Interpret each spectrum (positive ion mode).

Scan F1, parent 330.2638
76.0395; I=1000 (C2H6NO2+)
81.0700; I=677 (C6H9+)
83.0856; I=450 (C6H11+)
85.0648; I=305 (C5H9O+)
93.0698; I=311 (C7H9+)
95.0854; I=719 (C7H11+)
97.1012; I=270 (C7H13+)
107.0854; I=326 (C8H11+)
109.1011; I=480 (C8H13+)
113.0596; I=342 (C6H9O2+)
119.0855; I=249 (C9H11+)
121.1010; I=407
123.1166; I=250 (C9H15+)
131.0703; I=271 (C6H11O3+ loss of C12H25NO)
133.1011; I=303 (C10H13+ loss of C8H23NO4)
135.1167; I=299 (C10H15+ loss of C8H21NO4)
240.2684; I=434 (C16H34N+ loss of C2H2O4)
263.2006; I=239 (C17H27O2+ loss of CH9NO2)
281.2115; I=302 (C17H29O3+ loss of CH7NO)
295.2274; I=384 (C18H31O3+ loss of H2O + NH3)
312.2545; I=277
312.3257; I=826
Assignment: Likely formula C18H35NO4 ([M+H]+, ion C18H36NO4+). Elutes at 10.5 min.

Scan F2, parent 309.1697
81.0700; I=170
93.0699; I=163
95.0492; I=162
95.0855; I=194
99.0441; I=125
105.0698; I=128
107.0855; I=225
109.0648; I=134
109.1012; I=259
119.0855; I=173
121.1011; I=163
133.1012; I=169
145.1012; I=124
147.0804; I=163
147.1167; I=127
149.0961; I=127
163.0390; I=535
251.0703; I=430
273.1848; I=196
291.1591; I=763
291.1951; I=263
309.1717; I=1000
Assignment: Precursor loses H2O to 291.1591, C6H10O5 to 147.1167. Fragments with one fitting formula: 149.0961 C10H13O+, 147.1167 C11H15+, 145.1012 C11H13+, 133.1012 C10H13+, 119.0855 C9H11+, 109.1012 C8H13+, 109.0648 C7H9O+, 107.0855 C8H11+, 105.0698 C8H9+, 99.0441 C5H7O2+, 95.0855 C7H11+, 95.0492 C6H7O+, 93.0699 C7H9+, 81.0700 C6H9+. Elutes at 9.2 min.

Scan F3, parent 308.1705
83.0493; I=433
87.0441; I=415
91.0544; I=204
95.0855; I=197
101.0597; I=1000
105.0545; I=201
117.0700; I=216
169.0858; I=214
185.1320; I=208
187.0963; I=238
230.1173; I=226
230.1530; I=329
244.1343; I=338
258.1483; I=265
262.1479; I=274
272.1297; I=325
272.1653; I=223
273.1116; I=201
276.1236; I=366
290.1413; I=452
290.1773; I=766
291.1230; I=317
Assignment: Ion formula C13H26NO7+; adduct and structure open. This scan alone may not settle the call. Elutes at 5.9 min.

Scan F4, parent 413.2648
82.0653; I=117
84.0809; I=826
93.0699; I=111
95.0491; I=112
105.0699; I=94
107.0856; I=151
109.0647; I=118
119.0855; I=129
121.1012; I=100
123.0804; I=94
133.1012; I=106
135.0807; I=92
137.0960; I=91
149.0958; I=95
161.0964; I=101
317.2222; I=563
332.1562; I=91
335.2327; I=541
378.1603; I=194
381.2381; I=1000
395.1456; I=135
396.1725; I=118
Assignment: Precursor loses CH4O to 381.2381. Fragments with one fitting formula: 149.0958 C10H13O+, 137.0960 C9H13O+, 135.0807 C9H11O+, 133.1012 C10H13+, 123.0804 C8H11O+, 119.0855 C9H11+, 109.0647 C7H9O+, 107.0856 C8H11+, 105.0699 C8H9+, 95.0491 C6H7O+, 93.0699 C7H9+, 84.0809 C5H10N+, 82.0653 C5H8N+. Commonly read as 84.0809 (lysine or pipecolate immonium), though other structures fit. Candidate ion formulas, none certain: C21H37N2O6+ (score 0.40, explains 87%). Elutes at 6.0 min.

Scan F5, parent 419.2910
81.0700; I=114 (C6H9+)
85.0649; I=92 (C5H9O+)
93.0699; I=112 (C7H9+)
95.0492; I=109 (C6H7O+)
95.0855; I=144 (C7H11+)
105.0699; I=119 (C8H9+)
107.0855; I=160 (C8H11+)
109.0648; I=123 (C7H9O+)
109.1012; I=131 (C8H13+)
119.0855; I=141 (C9H11+)
121.1011; I=148
123.0803; I=112 (C8H11O+)
133.1013; I=126 (C10H13+)
145.1014; I=102 (C11H13+)
147.1171; I=94 (C11H15+)
149.0961; I=99 (C10H13O+)
157.1012; I=89 (C12H13+)
159.1167; I=95 (C12H15+)
161.0959; I=90 (C11H13O+)
290.2116; I=178 (C18H28NO2+ loss of C6H11NO2)
401.1908; I=111
419.2896; I=1000 (C24H39N2O4+ (precursor))
Assignment: Ion formula probably C24H39N2O4+. This scan alone may not settle the call. Elutes at 8.3 min.

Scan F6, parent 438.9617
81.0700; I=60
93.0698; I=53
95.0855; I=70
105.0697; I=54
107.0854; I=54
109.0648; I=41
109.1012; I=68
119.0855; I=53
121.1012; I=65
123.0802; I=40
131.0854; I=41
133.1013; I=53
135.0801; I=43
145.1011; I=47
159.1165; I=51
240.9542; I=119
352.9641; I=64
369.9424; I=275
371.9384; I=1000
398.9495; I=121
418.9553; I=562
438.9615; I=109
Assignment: Precursor loses HF to 418.9553. Fragments with one fitting formula: 159.1165 C12H15+, 133.1013 C10H13+, 119.0855 C9H11+, 109.1012 C8H13+, 107.0854 C8H11+, 105.0697 C8H9+, 95.0855 C7H11+, 93.0698 C7H9+, 81.0700 C6H9+. Elutes at 8.9 min.

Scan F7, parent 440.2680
93.0698; I=55 (C7H9+)
95.0855; I=78 (C7H11+)
99.0076; I=255 (C4H3O3+)
101.0233; I=121 (C4H5O3+)
107.0854; I=41 (C8H11+)
109.1013; I=48 (C8H13+)
117.0183; I=65 (C4H5O4+)
117.0545; I=809 (C5H9O3+)
119.0855; I=48 (C9H11+)
121.0648; I=48 (C8H9O+)
121.1009; I=48
133.0649; I=62 (C9H9O+)
149.0956; I=47 (C10H13O+)
177.1277; I=56 (C12H17O+)
180.9798; I=241 (C4H5O6S+)
189.1273; I=57 (C13H17O+)
198.9905; I=1000 (C4H7O7S+)
203.1783; I=47
205.1591; I=45 (C14H21O+)
233.1533; I=72 (C15H21O2+)
311.1850; I=308 (C17H27O5+ loss of C3H15NO2S)
367.2480; I=116
Assignment: Tentatively Docusate, CCCCC(CC)COC(=O)CC(C(=O)OCC(CC)CCCC)S(=O)(=O)O (C20H38O7S, [M+NH4]+). Class: Fatty Acyls. This scan alone may not settle the call. Elutes at 11.2 min.
Structure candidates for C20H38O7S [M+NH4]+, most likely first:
  0.57 Docusate, CCCCC(CC)COC(=O)CC(C(=O)OCC(CC)CCCC)S(=O)(=O)O
  0.03 1,4-di(octan-3-yloxy)-1,4-dioxobutane-2-sulfonic acid, CCCCCC(CC)OC(=O)CC(C(=O)OC(CC)CCCCC)S(=O)(=O)O
  0.03 1,4-dioctoxy-1,4-dioxobutane-2-sulfonic acid, CCCCCCCCOC(=O)CC(C(=O)OCCCCCCCC)S(=O)(=O)O
  0.37 not listed

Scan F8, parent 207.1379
105.0698; I=325 (C8H9+ loss of C5H10O2)
107.0854; I=251 (C8H11+ loss of C5H8O2)
109.0647; I=208 (C7H9O+ loss of C6H10O)
119.0854; I=472 (C9H11+ loss of C4H8O2)
121.1011; I=189
123.0803; I=289 (C8H11O+ loss of C5H8O)
133.1010; I=326 (C10H13+ loss of C3H6O2)
137.0596; I=209 (C8H9O2+ loss of C5H10)
147.0803; I=287 (C10H11O+ loss of C3H8O)
147.1167; I=466 (C11H15+ loss of C2H4O2)
149.0960; I=553 (C10H13O+ loss of C3H6O)
151.0753; I=192 (C9H11O2+ loss of C4H8)
161.0960; I=375 (C11H13O+ loss of C2H6O)
161.1325; I=440 (C12H17+ loss of CH2O2)
165.0908; I=448 (C10H13O2+ loss of C3H6)
165.1273; I=281 (C11H17O+ loss of C2H2O)
171.1168; I=184 (C13H15+ loss of 2 H2O)
179.0637; I=480
179.0851; I=286
189.0907; I=215
189.1272; I=522 (C13H17O+ loss of H2O)
207.1369; I=1000 (C13H19O2+ (precursor))
Assignment: Likely formula C13H18O2 ([M+H]+, ion C13H19O2+). Elutes at 6.4 min.
Structure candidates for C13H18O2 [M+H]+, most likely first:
  0.07 4-Oxo-b-ionone, CC(=O)C=CC1=C(C)C(=O)CCC1(C)C
  0.06 CC1=CCC2(O1)C(C)=CC(=O)CC2(C)C
  0.05 3,5,5-trimethyl-4-[(E)-3-oxobut-1-enyl]cyclohex-3-en-1-one, CC(=O)C=CC1=C(C)CC(=O)CC1(C)C
  0.82 not listed

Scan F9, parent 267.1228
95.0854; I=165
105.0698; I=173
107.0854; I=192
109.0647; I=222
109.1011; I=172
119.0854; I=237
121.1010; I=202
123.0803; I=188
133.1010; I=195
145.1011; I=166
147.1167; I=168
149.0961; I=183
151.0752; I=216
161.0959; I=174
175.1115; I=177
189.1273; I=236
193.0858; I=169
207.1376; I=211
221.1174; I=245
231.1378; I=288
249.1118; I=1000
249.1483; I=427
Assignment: Precursor loses H2O to 249.1118, CH2O2 to 221.1174, C6H10O5 to 105.0698. Fragments with one fitting formula: 151.0752 C9H11O2+, 149.0961 C10H13O+, 147.1167 C11H15+, 145.1011 C11H13+, 133.1010 C10H13+, 123.0803 C8H11O+, 119.0854 C9H11+, 109.1011 C8H13+, 109.0647 C7H9O+, 107.0854 C8H11+, 105.0698 C8H9+, 95.0854 C7H11+. Elutes at 6.4 min.

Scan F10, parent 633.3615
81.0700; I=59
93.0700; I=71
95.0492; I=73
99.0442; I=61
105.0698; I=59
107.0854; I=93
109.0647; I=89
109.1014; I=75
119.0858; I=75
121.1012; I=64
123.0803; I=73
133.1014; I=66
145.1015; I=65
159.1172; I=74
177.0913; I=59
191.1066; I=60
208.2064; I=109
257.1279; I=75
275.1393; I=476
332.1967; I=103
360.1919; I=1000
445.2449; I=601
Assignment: Fragments with one fitting formula: 159.1172 C12H15+, 145.1015 C11H13+, 133.1014 C10H13+, 123.0803 C8H11O+, 119.0858 C9H11+, 109.1014 C8H13+, 109.0647 C7H9O+, 107.0854 C8H11+, 105.0698 C8H9+, 99.0442 C5H7O2+, 95.0492 C6H7O+, 93.0700 C7H9+, 81.0700 C6H9+. Elutes at 7.6 min.

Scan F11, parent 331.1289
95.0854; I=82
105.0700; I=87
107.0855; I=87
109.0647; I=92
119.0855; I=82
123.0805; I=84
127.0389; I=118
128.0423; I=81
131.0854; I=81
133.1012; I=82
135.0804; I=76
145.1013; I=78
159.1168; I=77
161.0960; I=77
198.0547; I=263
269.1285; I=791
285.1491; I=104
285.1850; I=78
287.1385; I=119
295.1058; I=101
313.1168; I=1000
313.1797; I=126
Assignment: Ion formula C17H19N2O5+; adduct and structure open. Elutes at 6.5 min.

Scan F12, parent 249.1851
81.0700; I=301 (C6H9+ loss of C10H16O2)
93.0699; I=327 (C7H9+ loss of C9H16O2)
95.0855; I=298 (C7H11+ loss of C9H14O2)
105.0699; I=390 (C8H9+ loss of C8H16O2)
107.0855; I=414 (C8H11+ loss of C8H14O2)
119.0855; I=485 (C9H11+ loss of C7H14O2)
121.1011; I=308
133.1011; I=403 (C10H13+ loss of C6H12O2)
145.1011; I=496 (C11H13+ loss of C5H12O2)
147.1167; I=361 (C11H15+ loss of C5H10O2)
157.1011; I=314
161.0961; I=355 (C11H13O+ loss of C5H12O)
171.1167; I=398 (C13H15+ loss of C3H10O2)
175.0752; I=502
175.1117; I=383 (C12H15O+ loss of C4H10O)
185.1324; I=317 (C14H17+ loss of C2H8O2)
189.1272; I=514 (C13H17O+ loss of C3H8O)
191.1065; I=370 (C12H15O2+ loss of C4H10)
203.1429; I=685 (C14H19O+ loss of C2H6O)
231.1383; I=924
231.1736; I=452 (C16H23O+ loss of H2O)
249.1857; I=1000 (C16H25O2+ (precursor))
Assignment: Ion formula C16H25O2+; adduct and structure open. Elutes at 8.1 min.

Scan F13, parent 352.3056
79.0544; I=177 (C6H7+)
81.0700; I=811 (C6H9+)
85.0648; I=217 (C5H9O+)
89.0597; I=183
93.0698; I=224 (C7H9+)
95.0491; I=235 (C6H7O+)
95.0855; I=237 (C7H11+)
107.0490; I=235 (C7H7O+)
107.0855; I=310 (C8H11+)
109.0647; I=163 (C7H9O+)
109.1011; I=295 (C8H13+)
119.0854; I=189 (C9H11+)
121.1009; I=193
123.1167; I=422 (C9H15+)
133.1011; I=194 (C10H13+)
145.1012; I=168 (C11H13+)
150.0773; I=1000
151.1117; I=187 (C10H15O+)
165.1274; I=247 (C11H17O+ loss of C7H25NO4)
166.1308; I=181
223.0963; I=174
303.2312; I=541
Assignment: Likely formula C18H38O5 ([M+NH4]+, ion C18H42NO5+). Class: Organooxygen compounds. This scan alone may not settle the call. Elutes at 10.4 min.
Structure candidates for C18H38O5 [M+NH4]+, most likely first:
  0.33 2-[2-[2-(2-decoxyethoxy)ethoxy]ethoxy]ethanol, CCCCCCCCCCOCCOCCOCCOCCO
  0.04 2-[2-[2-[2-(8-methylnonoxy)ethoxy]ethoxy]ethoxy]ethanol, CC(C)CCCCCCCOCCOCCOCCOCCO
  0.63 not listed

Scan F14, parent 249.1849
81.0700; I=240 (C6H9+ loss of C10H16O2)
85.0648; I=196 (C5H9O+ loss of C11H16O)
93.0698; I=327 (C7H9+ loss of C9H16O2)
95.0854; I=329 (C7H11+ loss of C9H14O2)
105.0698; I=248 (C8H9+ loss of C8H16O2)
107.0855; I=387 (C8H11+ loss of C8H14O2)
119.0855; I=324 (C9H11+ loss of C7H14O2)
121.0647; I=312 (C8H9O+ loss of C8H16O)
121.1011; I=432
125.0596; I=181 (C7H9O2+ loss of C9H16)
125.0960; I=257 (C8H13O+ loss of C8H12O)
133.1011; I=306 (C10H13+ loss of C6H12O2)
147.1167; I=219 (C11H15+ loss of C5H10O2)
159.1169; I=190 (C12H15+ loss of C4H10O2)
161.0960; I=183 (C11H13O+ loss of C5H12O)
175.1480; I=336 (C13H19+ loss of C3H6O2)
189.1273; I=382 (C13H17O+ loss of C3H8O)
189.1635; I=273 (C14H21+ loss of C2H4O2)
193.1222; I=191 (C12H17O2+ loss of C4H8)
217.1585; I=422 (C15H21O+ loss of CH4O)
231.1380; I=439
249.1846; I=1000 (C16H25O2+ (precursor))
Assignment: Ion formula C16H25O2+; adduct and structure open. This scan alone may not settle the call. Elutes at 10.2 min.

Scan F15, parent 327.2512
81.0700; I=62 (C6H9+)
93.0699; I=46 (C7H9+)
95.0855; I=64 (C7H11+)
99.0804; I=141 (C6H11O+)
105.0699; I=36 (C8H9+)
107.0855; I=51 (C8H11+)
109.1012; I=38 (C8H13+)
119.0855; I=45 (C9H11+)
121.1011; I=56
133.1011; I=49 (C10H13+ loss of C7H23NaO4)
145.1010; I=37
147.1167; I=36 (C11H15+ loss of C6H21NaO4)
157.1013; I=33
159.1166; I=40
161.1325; I=25 (C12H17+ loss of C5H19NaO4)
171.1164; I=25
185.1322; I=25
186.2213; I=39
187.2250; I=46
197.1537; I=58
277.2163; I=50
327.2512; I=1000 (C17H36NaO4+ (precursor))
Assignment: Likely formula C17H36O4 ([M+Na]+, ion C17H36NaO4+). Class: Organooxygen compounds. This ion alone may not settle the call. Elutes at 10.7 min.

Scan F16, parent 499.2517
81.0700; I=82 (C6H9+)
93.0700; I=51 (C7H9+)
95.0856; I=80 (C7H11+)
99.0806; I=48 (C6H11O+)
105.0699; I=56 (C8H9+)
107.0855; I=62 (C8H11+)
109.0649; I=47 (C7H9O+)
119.0857; I=66 (C9H11+)
121.1013; I=58
123.0807; I=58 (C8H11O+)
133.1013; I=57 (C10H13+)
135.0804; I=49 (C9H11O+)
145.1011; I=57 (C11H13+)
159.1169; I=47 (C12H15+)
165.0910; I=46 (C10H13O2+)
201.1639; I=49 (C15H21+)
379.2092; I=366 (C19H32NaO6+ loss of C4H8O4)
397.1587; I=194
439.1707; I=62
439.2313; I=214
467.1635; I=49
499.2525; I=1000 (C23H40NaO10+ (precursor))
Assignment: Likely formula C23H40O10 ([M+Na]+, ion C23H40NaO10+). This ion alone may not settle the call. Elutes at 7.7 min.

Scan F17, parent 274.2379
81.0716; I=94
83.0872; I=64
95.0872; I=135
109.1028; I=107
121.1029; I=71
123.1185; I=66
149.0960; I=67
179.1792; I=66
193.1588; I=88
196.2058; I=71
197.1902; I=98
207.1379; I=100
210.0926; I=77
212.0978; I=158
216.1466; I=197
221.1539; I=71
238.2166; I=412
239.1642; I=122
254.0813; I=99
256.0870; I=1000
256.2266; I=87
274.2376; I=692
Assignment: Precursor loses 2 H2O to 238.2166. Elutes at 8.2 min.

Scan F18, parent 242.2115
81.0700; I=225 (C6H9+ loss of C8H19NO2)
83.0857; I=120 (C6H11+ loss of C8H17NO2)
85.0649; I=367 (C5H9O+ loss of C9H19NO)
93.0697; I=152 (C7H9+ loss of C7H19NO2)
95.0854; I=398 (C7H11+ loss of C7H17NO2)
97.0648; I=226 (C6H9O+ loss of C8H19NO)
99.0440; I=105 (C5H7O2+ loss of C9H21N)
105.0698; I=175 (C8H9+ loss of C6H19NO2)
107.0851; I=109 (C8H11+ loss of C6H17NO2)
109.1012; I=176 (C8H13+ loss of C6H15NO2)
119.0854; I=192 (C9H11+ loss of C5H17NO2)
125.0597; I=93 (C7H9O2+ loss of C7H19N)
133.1012; I=356 (C10H13+ loss of C4H15NO2)
147.1166; I=333 (C11H15+ loss of C3H13NO2)
157.1010; I=117
168.0890; I=98
175.1117; I=234
175.1477; I=114 (C13H19+ loss of CH9NO2)
207.1376; I=115
210.1851; I=234 (C13H24NO+ loss of CH4O)
225.1844; I=119 (C14H25O2+ loss of NH3)
242.2118; I=1000 (C14H28NO2+ (precursor))
Assignment: Likely formula C14H27NO2 ([M+H]+, ion C14H28NO2+). Elutes at 9.4 min.
Structure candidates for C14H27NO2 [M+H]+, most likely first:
  0.54 methyl (Z)-13-aminotridec-8-enoate, COC(=O)CCCCCCC=CCCCCN
  0.46 not listed

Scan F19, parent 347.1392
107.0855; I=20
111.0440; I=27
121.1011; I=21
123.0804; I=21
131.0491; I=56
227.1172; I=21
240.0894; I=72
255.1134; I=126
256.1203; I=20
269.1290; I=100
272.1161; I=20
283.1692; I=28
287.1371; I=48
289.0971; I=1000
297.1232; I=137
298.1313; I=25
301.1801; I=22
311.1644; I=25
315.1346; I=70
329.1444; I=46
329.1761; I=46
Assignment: Candidate ion formulas, none certain: C21H19N2O3+ (score 0.72, explains 72%). Assuming C21H19N2O3+: fragments: 297.1232 C17H17N2O3+, 289.0971 C18H13N2O2+, 255.1134 C15H15N2O2+, 131.0491 C9H7O+. Elutes at 6.8 min.

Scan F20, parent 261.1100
95.0855; I=56 (C7H11+ loss of C6H7NaO4)
105.0699; I=56 (C8H9+ loss of C5H9NaO4)
107.0856; I=83 (C8H11+ loss of C5H7NaO4)
119.0856; I=72 (C9H11+ loss of C4H7NaO4)
131.0855; I=58 (C10H11+ loss of C3H7NaO4)
133.1010; I=66 (C10H13+ loss of C3H5NaO4)
137.0598; I=63 (C8H9O2+ loss of C5H9NaO2)
145.1012; I=89 (C11H13+ loss of C2H5NaO4)
159.0805; I=61 (C11H11O+ loss of C2H7NaO3)
159.1168; I=67 (C12H15+ loss of CH3NaO4)
173.0960; I=80 (C12H13O+ loss of CH5NaO3)
173.1326; I=53
187.1117; I=75 (C13H15O+ loss of H3NaO3)
201.0907; I=74 (C13H13O2+ loss of H5NaO2)
201.1273; I=142
215.1066; I=65
215.1431; I=86
219.1377; I=63
225.0914; I=57
243.1018; I=155
243.1383; I=133
261.1103; I=1000 (C13H18NaO4+ (precursor))
Assignment: Likely formula C13H18O4 ([M+Na]+, ion C13H18NaO4+). Elutes at 7.6 min.

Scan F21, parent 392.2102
81.0701; I=165 (C6H9+)
88.0394; I=203 (C3H6NO2+)
95.0856; I=202 (C7H11+)
107.0856; I=36
109.1012; I=37
116.0705; I=34
137.1325; I=79 (C10H17+)
144.0656; I=41 (C6H10NO3+)
145.0320; I=30
149.0235; I=46 (C8H5O3+)
149.1325; I=33
163.0421; I=39
174.0762; I=156 (C7H12NO4+)
180.0689; I=233 (C6H14NO3S+)
268.1909; I=160 (C15H26NO3+ loss of C3H8O3S)
310.2019; I=53 (C17H28NO4+ loss of CH6O2S)
328.2119; I=1000 (C17H30NO5+ loss of CH4OS)
329.1748; I=34
357.1696; I=52
360.1852; I=33
375.1806; I=48
392.2126; I=139 (C18H34NO6S+ (precursor))
Assignment: Likely formula C18H33NO6S ([M+H]+, ion C18H34NO6S+). Elutes at 7.8 min.

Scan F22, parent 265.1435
85.0648; I=254 (C5H9O+ loss of C10H12O3)
93.0698; I=254 (C7H9+ loss of C8H12O4)
105.0698; I=256 (C8H9+ loss of C7H12O4)
107.0854; I=308 (C8H11+ loss of C7H10O4)
109.0647; I=280 (C7H9O+ loss of C8H12O3)
109.1011; I=261 (C8H13+ loss of C7H8O4)
119.0855; I=309 (C9H11+ loss of C6H10O4)
121.1011; I=248
131.0855; I=256 (C10H11+ loss of C5H10O4)
145.1011; I=396 (C11H13+ loss of C4H8O4)
159.1168; I=452 (C12H15+ loss of C3H6O4)
161.0961; I=262 (C11H13O+ loss of C4H8O3)
173.1325; I=255 (C13H17+ loss of C2H4O4)
187.1116; I=355 (C13H15O+ loss of C2H6O3)
201.1274; I=258 (C14H17O+ loss of CH2O2 + H2O)
205.0861; I=402 (C12H13O3+ loss of C3H8O)
205.1222; I=480 (C13H17O2+ loss of C2H4O2)
219.1379; I=372 (C14H19O2+ loss of CH2O2)
229.1224; I=378 (C15H17O2+ loss of 2 H2O)
247.0960; I=264
247.1327; I=1000 (C15H19O3+ loss of H2O)
265.1430; I=867 (C15H21O4+ (precursor))
Assignment: Ion formula C15H21O4+; adduct and structure open. This scan alone may not settle the call. Elutes at 7.2 min.

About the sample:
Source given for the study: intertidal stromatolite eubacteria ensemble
Acquired on: Q Exactive
Run details: site: S10; method: C18 reverse phase, positive ESI, Q Exactive; setting: stromatolite barrage pool; material: pool water (dissolved organic matter)
Project: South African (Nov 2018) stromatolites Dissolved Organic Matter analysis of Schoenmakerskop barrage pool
